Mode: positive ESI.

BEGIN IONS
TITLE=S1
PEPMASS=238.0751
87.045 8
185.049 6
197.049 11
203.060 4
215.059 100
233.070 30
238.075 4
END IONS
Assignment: Likely metal adduct ion. Confidence 0.54. Retention 4.5 min.

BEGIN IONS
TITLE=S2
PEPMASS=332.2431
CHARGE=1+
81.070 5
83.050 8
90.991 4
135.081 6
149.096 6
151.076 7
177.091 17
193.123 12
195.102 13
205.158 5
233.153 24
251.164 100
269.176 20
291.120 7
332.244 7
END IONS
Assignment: Peaks explained: 269.176 C15H25O4+, 251.164 C15H23O3+, 233.153 C15H21O2+, 177.091 C11H13O2+, 151.076 C9H11O2+, 83.050 C5H7O+. C17H34NO5+; most likely C17H30O5 as [M+NH4]+. No structure assigned. Confidence 0.76. Retention 4.6 min.

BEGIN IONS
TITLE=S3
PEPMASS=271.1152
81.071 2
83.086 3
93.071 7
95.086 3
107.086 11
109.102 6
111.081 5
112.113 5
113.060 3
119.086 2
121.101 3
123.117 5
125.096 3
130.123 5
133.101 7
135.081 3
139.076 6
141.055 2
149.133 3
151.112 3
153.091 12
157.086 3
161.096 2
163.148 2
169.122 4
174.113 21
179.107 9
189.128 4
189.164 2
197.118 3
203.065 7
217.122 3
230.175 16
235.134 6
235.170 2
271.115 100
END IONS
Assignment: Fragment formulas: 179.107 C11H15O2+, 153.091 C9H13O2+, 133.101 C10H13+, 107.086 C8H11+. Tentative composition C11H20NaO6+. Confidence 0.52. Retention 4.7 min.

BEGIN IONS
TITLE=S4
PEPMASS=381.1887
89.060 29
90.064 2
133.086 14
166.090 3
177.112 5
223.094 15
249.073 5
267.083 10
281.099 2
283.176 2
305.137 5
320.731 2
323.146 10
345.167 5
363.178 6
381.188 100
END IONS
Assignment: Candidate ion formulas, none certain: C18H30NaO7+ (score 0.71, explains 81%); C16H33N2O4S2+ (score 0.19, explains 89%). Top candidate: [M+Na]+ of C18H30O7. If C18H30NaO7+: assigned ions: 323.146 C15H24NaO6+, 223.094 C10H16NaO4+, 133.086 C6H13O3+, 89.060 C4H9O2+. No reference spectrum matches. Retention 4.9 min.

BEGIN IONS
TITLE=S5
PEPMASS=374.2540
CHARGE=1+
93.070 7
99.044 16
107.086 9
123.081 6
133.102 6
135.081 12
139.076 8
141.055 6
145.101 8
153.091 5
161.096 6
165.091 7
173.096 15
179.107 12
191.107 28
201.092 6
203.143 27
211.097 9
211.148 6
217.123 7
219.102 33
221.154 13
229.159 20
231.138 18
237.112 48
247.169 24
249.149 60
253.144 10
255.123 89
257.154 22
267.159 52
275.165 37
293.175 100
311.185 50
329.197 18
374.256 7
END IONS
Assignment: Likely calcium adduct ion: CaC14H39N4O3Na+. Confidence 0.64. Retention 5.1 min.

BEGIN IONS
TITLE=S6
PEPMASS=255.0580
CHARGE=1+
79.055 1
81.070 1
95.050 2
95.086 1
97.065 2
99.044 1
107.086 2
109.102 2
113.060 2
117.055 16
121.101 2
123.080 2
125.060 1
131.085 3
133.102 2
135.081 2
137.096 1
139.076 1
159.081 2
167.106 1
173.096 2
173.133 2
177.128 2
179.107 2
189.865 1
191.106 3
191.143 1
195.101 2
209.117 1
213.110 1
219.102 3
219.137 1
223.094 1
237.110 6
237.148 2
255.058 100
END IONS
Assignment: Fragments with one fitting formula: 117.055 C5H9O3+. No formula scored well. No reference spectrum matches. Retention 5.2 min.

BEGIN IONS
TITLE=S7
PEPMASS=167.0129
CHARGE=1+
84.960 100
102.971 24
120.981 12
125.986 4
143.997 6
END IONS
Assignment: Likely inorganic or metal-containing ion. Confidence 0.80. Retention 5.3 min.

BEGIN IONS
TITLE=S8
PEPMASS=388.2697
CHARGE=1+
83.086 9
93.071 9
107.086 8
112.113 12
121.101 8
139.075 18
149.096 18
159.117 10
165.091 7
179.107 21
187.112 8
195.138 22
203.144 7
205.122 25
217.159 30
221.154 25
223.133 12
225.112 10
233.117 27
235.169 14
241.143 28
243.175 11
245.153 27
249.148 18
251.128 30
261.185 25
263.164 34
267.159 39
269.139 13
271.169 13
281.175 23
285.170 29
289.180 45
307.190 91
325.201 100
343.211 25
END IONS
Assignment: Losses from the precursor: C2H7N to 343.211. Tentative composition C20H38NO6+. Confidence 0.52. Retention 5.5 min.

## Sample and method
Mass spectrometer: Q Exactive
Study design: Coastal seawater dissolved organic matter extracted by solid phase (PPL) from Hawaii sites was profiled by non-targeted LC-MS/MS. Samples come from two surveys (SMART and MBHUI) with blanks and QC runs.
Run type: blank
Project: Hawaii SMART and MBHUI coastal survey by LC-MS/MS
Tags: DOM, Hawaii, Non-targeted LC-MS/MS
Repository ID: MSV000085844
